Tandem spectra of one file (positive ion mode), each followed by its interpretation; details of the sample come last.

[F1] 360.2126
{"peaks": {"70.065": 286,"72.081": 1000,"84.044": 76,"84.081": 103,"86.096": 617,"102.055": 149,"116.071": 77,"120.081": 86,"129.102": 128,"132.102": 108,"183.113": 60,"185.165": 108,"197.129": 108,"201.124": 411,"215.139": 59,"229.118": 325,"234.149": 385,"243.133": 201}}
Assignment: C16H30N3O6+; most likely C16H29N3O6 as [M+H]+. No structure assigned. This scan alone may not settle the call. Eluted at 129 s.
Annotated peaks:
- 243.133 C11H19N2O4+
- 234.149 C14H20NO2+
- 229.118 C10H17N2O4+
- 215.139 C10H19N2O3+
- 201.124 C9H17N2O3+
- 197.129 C10H17N2O2+
- 185.165 C10H21N2O+
- 183.113 C9H15N2O2+
- 132.102 C6H14NO2+
- 129.102 C6H13N2O+
- 120.081 C8H10N+
- 116.071 C5H10NO2+
- 102.055 C4H8NO2+
- 86.096 C5H12N+
- 84.081 C5H10N+
- 84.044 C4H6NO+
- 72.081 C4H10N+
- 70.065 C4H8N+

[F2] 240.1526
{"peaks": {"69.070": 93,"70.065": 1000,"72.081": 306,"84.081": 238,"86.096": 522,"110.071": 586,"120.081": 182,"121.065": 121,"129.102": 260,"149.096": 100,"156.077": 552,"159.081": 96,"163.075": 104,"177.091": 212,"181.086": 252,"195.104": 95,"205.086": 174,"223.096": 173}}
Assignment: Fragments with one fitting formula: 120.081 C8H10N+, 86.096 C5H12N+, 84.081 C5H10N+, 72.081 C4H10N+, 70.065 C4H8N+, 69.070 C5H9+. Eluted at 130 s.

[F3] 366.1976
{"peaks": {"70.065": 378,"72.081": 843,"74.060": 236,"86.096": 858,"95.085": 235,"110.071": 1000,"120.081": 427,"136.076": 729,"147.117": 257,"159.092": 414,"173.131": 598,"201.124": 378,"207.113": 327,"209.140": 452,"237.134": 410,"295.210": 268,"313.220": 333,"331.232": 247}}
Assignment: Fragments with one fitting formula: 159.092 C10H11N2+, 147.117 C11H15+, 120.081 C8H10N+, 95.085 C7H11+, 86.096 C5H12N+, 74.060 C3H8NO+, 72.081 C4H10N+, 70.065 C4H8N+. Eluted at 132 s.

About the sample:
Source: Mus musculus
Instrument: Q-Exactive
Preparation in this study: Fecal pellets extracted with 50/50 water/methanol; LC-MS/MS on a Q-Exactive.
Latitude and longitude as deposited: 32.84 N, 117.26 W
Genotype: LDLR knockout
Material: feces
Cage: 9
Time: collection 5
Setting: In chamber
Medium: high-fat diet
Treatment: intermittent hypoxia (IHH)
Dose: 4 weeks
Extract: 50/50 water/methanol
Study: Mouse Fecal Metabolites
